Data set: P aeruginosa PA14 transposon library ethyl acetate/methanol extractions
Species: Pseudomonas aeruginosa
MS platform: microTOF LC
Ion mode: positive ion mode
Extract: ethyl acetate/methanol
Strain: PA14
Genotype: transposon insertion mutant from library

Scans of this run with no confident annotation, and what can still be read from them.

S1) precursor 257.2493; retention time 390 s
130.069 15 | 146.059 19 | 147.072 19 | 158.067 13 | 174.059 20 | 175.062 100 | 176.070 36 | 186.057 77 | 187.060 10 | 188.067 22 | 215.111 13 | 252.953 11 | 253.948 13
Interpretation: Best ion formula, uncertain: C16H33O2+. A better scan would help confirm this. Much of the strong signal is not assigned to this ion.

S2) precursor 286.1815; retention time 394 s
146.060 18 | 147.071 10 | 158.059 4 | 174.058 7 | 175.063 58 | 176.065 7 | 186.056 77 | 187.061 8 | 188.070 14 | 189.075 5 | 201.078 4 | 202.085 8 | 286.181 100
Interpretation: Probably not a sample metabolite as such: calcium adduct ion, CaC15H29NNa+.

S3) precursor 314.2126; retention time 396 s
98.065 6 | 146.063 16 | 147.067 7 | 174.072 5 | 175.063 66 | 176.076 6 | 186.053 9 | 187.055 5 | 188.072 18 C11H10NO2+ | 189.079 5 | 192.101 6 C11H14NO2+ | 200.071 8 C12H10NO2+ | 203.085 6 | 212.112 5 | 226.093 8 | 272.162 5 C17H22NO2+ loss of C3H6 | 312.199 13 | 314.211 100 C20H28NO2+ precursor
Interpretation: Best ion formula, uncertain: C20H28NO2+. Likely class: Quinolines and derivatives.
Structure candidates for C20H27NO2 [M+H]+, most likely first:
  1-hydroxy-2-[(Z)-undec-4-enyl]quinolin-4-one, CCCCCCC=CCCCc1cc(=O)c2ccccc2n1O, p=0.16
  other, p=0.84

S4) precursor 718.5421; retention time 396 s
85.106 8 | 109.109 10 | 124.113 15 C8H14N+ | 149.126 8 | 239.233 12 | 265.247 8 | 266.264 14 | 269.142 8 | 282.279 18 C18H36NO+ | 313.279 15 | 325.185 12 | 339.289 14 C21H39O3+ | 340.273 9 | 419.231 10 | 577.521 100 C37H69O4+ | 578.524 60 C33H73NO4P+ | 579.530 13 | 637.837 13
Interpretation: C39H77NO8P+; most likely C39H76NO8P as [M+H]+. No structure assigned. Likely class: Glycerophospholipids.

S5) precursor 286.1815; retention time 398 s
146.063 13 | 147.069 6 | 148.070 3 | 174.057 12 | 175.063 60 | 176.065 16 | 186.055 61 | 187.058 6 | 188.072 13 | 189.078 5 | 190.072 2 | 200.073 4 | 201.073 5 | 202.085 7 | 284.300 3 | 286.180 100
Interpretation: Probably not a sample metabolite as such: calcium adduct ion, CaC15H29NNa+.

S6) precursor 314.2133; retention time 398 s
130.076 7 | 146.063 13 | 159.075 8 | 174.051 8 | 175.063 46 | 176.072 14 C10H10NO2+ | 184.116 5 | 186.052 21 | 187.046 5 | 188.072 27 C11H10NO2+ | 189.079 9 | 192.066 7 | 202.078 9 | 217.108 6 | 241.104 6 | 296.324 5 | 312.206 5 | 314.214 100
Interpretation: C20H28NO2+; most likely C20H27NO2 as [M+H]+. No structure assigned.
Structure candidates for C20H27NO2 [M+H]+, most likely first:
  1-hydroxy-2-[(Z)-undec-4-enyl]quinolin-4-one, CCCCCCC=CCCCc1cc(=O)c2ccccc2n1O, p=0.19
  2-((Z)-undec-4'-enyl)-4-hydroxyquinoline N-oxide, CCCCCCC=CCCCc1cc(O)c2ccccc2[n+]1[O-], p=0.03
  other, p=0.78

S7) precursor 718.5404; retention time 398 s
85.106 8 | 95.088 8 | 120.973 9 | 135.115 9 | 165.166 7 C12H21+ | 192.181 7 | 239.237 8 C16H31O+ | 247.249 7 | 265.249 22 | 291.790 11 | 313.266 12 | 339.289 7 C21H39O3+ | 385.246 8 | 575.486 9 | 577.516 100 C37H69O4+ | 578.528 31 C33H73NO4P+ | 578.789 9 | 579.534 13 C37H71O4+
Interpretation: C39H77NO8P+; most likely C39H76NO8P as [M+H]+. No structure assigned.

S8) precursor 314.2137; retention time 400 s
146.060 18 C9H8NO+ | 147.064 7 | 158.051 9 | 160.077 11 C10H10NO+ | 174.057 17 | 175.064 68 | 184.076 4 C12H10NO+ | 186.055 23 C11H8NO2+ | 188.070 29 C11H10NO2+ | 199.061 7 | 200.060 5 | 202.088 13 C12H12NO2+ | 203.084 10 | 204.103 4 C12H14NO2+ | 228.110 5 | 244.122 5 | 312.197 10 | 314.210 100 C20H28NO2+ precursor
Interpretation: C20H28NO2+; most likely C20H27NO2 as [M+H]+. No structure assigned.
Structure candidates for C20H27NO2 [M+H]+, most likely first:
  CCCCCCCCC=CCc1[nH]c2ccccc2c(=O)c1O (in silico), p=0.15
  1-hydroxy-2-[(Z)-undec-4-enyl]quinolin-4-one, CCCCCCC=CCCCc1cc(=O)c2ccccc2n1O, p=0.04
  other, p=0.81

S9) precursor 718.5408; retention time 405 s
95.084 7 C7H11+ | 97.102 7 C7H13+ | 121.113 6 | 123.113 8 | 155.021 8 | 205.197 11 C15H25+ | 237.224 7 C16H29O+ | 251.203 6 C16H27O2+ | 265.248 23 | 282.275 12 | 283.282 7 | 286.176 6 C11H29NO5P+ | 321.287 9 | 407.175 6 | 434.360 6 | 577.520 100 C37H69O4+ | 578.523 34 | 675.262 18
Interpretation: C39H77NO8P+; most likely C39H76NO8P as [M+H]+. No structure assigned. Likely class: Glycerophospholipids.

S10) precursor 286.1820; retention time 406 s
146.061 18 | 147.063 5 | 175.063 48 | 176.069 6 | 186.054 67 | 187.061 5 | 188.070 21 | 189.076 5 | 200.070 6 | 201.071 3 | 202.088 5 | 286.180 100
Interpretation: Probably not a sample metabolite as such: calcium adduct ion, CaC15H29NNa+.

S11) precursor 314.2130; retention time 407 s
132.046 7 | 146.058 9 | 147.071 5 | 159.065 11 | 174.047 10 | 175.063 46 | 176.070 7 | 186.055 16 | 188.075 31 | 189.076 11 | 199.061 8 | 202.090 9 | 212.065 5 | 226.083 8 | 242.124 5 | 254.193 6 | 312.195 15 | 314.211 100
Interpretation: Reads as metal adduct ion.

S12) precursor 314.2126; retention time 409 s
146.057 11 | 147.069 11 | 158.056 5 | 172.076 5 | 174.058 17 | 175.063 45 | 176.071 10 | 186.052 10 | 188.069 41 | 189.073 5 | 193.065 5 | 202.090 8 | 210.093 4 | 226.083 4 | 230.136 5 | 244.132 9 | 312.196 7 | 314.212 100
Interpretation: Reads as metal adduct ion.

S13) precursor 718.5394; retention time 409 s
81.074 8 | 95.084 9 C7H11+ | 149.142 8 | 165.141 8 | 191.183 8 | 219.226 7 | 227.071 9 C14H11O3+ | 239.237 17 C16H31O+ | 240.233 10 C15H30NO+ | 258.202 6 | 265.254 6 C18H33O+ | 282.274 7 | 313.286 8 C23H37+ | 361.235 6 C22H33O4+ | 577.513 100 | 578.524 45 C33H73NO4P+ | 579.526 12 | 641.527 13 C38H74O5P+ loss of CH3NO3
Interpretation: C39H77NO8P+; most likely C39H76NO8P as [M+H]+. No structure assigned.

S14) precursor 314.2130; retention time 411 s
120.049 4 | 133.052 5 | 146.060 23 C9H8NO+ | 147.071 19 | 159.055 5 | 174.059 8 | 175.064 51 | 176.061 8 | 181.835 5 | 186.054 8 C11H8NO2+ | 188.070 42 C11H10NO2+ | 189.080 6 | 199.082 4 | 200.067 6 | 201.115 6 | 226.083 6 | 312.190 9 | 314.212 100 C20H28NO2+ precursor
Interpretation: C20H28NO2+; most likely C20H27NO2 as [M+H]+. No structure assigned.
Structure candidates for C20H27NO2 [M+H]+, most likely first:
  1-hydroxy-2-[(Z)-undec-4-enyl]quinolin-4-one, CCCCCCC=CCCCc1cc(=O)c2ccccc2n1O, p=0.14
  2-((Z)-undec-4'-enyl)-4-hydroxyquinoline N-oxide, CCCCCCC=CCCCc1cc(O)c2ccccc2[n+]1[O-], p=0.04
  other, p=0.82

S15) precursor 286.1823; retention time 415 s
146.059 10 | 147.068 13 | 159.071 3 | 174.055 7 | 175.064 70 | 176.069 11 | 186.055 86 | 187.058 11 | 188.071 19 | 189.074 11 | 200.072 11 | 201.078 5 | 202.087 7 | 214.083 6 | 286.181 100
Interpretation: Probably not a sample metabolite as such: calcium adduct ion, CaC15H29NNa+.

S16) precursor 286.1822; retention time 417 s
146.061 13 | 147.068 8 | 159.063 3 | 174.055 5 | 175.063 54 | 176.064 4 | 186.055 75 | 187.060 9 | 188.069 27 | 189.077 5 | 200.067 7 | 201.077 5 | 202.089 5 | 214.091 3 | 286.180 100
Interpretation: Probably not a sample metabolite as such: calcium adduct ion, CaC15H29NNa+.

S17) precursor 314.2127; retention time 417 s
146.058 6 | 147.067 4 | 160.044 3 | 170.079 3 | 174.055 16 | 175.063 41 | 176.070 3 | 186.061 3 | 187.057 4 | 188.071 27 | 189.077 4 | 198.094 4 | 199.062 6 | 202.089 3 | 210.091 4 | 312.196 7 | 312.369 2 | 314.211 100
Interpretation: Reads as metal adduct ion.

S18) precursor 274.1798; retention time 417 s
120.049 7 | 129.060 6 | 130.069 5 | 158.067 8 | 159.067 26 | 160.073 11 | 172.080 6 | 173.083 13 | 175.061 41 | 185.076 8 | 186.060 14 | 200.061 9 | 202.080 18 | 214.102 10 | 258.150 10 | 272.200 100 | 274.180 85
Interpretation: Best ion formula, uncertain: C17H24NO2+. A better scan would help confirm this.

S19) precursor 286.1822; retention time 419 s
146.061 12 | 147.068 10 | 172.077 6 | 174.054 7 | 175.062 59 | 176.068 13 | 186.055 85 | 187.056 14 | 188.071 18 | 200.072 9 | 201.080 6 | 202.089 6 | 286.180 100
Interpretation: Probably not a sample metabolite as such: calcium adduct ion, CaC15H29NNa+.

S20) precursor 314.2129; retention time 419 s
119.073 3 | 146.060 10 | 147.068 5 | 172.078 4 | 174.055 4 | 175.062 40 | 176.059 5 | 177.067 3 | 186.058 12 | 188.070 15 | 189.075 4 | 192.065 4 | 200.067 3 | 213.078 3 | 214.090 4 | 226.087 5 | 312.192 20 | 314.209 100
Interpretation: Reads as metal adduct ion.

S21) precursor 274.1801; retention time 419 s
146.062 11 | 147.067 10 | 159.068 40 | 160.061 8 | 172.076 40 C11H10NO+ | 173.080 21 | 174.055 14 C10H8NO2+ | 175.061 84 | 176.070 16 C10H10NO2+ loss of C7H14 | 186.061 8 | 188.069 20 C11H10NO2+ loss of C6H14 | 189.082 22 | 201.079 11 | 202.081 10 | 203.084 9 | 214.074 9 | 272.194 100 | 274.179 96 C17H24NO2+ precursor
Interpretation: Best ion formula, uncertain: C17H24NO2+. A better scan would help confirm this.
Structure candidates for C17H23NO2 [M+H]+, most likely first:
  1-hydroxy-2-octylquinolin-4-one, CCCCCCCCc1cc(=O)c2ccccc2n1O, p=0.07
  3-hydroxy-2-octyl-1H-quinolin-4-one, CCCCCCCCc1nc2ccccc2c(O)c1O (in silico), p=0.06
  4-hydroxy-3-octyl-1H-quinolin-2-one, CCCCCCCCc1c(O)c2ccccc2[nH]c1=O, p=0.03
  2-heptyl-1-methoxy-4(1H)-quinolinone, CCCCCCCc1cc(=O)c2ccccc2n1OC, p=0.03
  other, p=0.81

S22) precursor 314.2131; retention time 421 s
146.060 15 C9H8NO+ | 147.069 8 | 159.077 4 | 160.071 4 | 174.057 17 C10H8NO2+ | 175.063 59 | 176.061 12 | 186.052 15 | 187.060 6 | 188.072 22 C11H10NO2+ | 189.075 15 | 200.065 4 | 202.085 11 C12H12NO2+ | 214.094 7 | 216.085 4 | 229.189 4 | 312.194 11 | 314.214 100 C20H28NO2+ precursor
Interpretation: C20H28NO2+; most likely C20H27NO2 as [M+H]+. No structure assigned.
Structure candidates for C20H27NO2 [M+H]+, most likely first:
  CCCCCCCCC=CCc1[nH]c2ccccc2c(=O)c1O (in silico), p=0.15
  1-hydroxy-2-[(Z)-undec-4-enyl]quinolin-4-one, CCCCCCC=CCCCc1cc(=O)c2ccccc2n1O, p=0.04
  other, p=0.81

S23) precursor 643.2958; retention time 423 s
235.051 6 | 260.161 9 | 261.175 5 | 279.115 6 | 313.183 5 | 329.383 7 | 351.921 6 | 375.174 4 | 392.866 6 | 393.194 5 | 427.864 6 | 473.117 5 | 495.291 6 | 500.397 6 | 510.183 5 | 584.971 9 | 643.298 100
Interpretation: Best ion formula, uncertain: C33H50NaO7P2+. Another ion of the same compound would help confirm this.

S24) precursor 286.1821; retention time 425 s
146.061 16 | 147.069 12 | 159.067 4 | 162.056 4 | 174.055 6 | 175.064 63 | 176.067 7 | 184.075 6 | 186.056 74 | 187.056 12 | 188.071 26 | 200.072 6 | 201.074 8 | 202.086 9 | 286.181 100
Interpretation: Probably not a sample metabolite as such: calcium adduct ion, CaC15H29NNa+.

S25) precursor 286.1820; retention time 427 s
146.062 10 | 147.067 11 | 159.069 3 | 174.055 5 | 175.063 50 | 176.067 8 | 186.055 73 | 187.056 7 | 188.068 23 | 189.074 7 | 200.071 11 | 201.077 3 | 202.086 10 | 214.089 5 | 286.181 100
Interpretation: Probably not a sample metabolite as such: calcium adduct ion, CaC15H29NNa+.
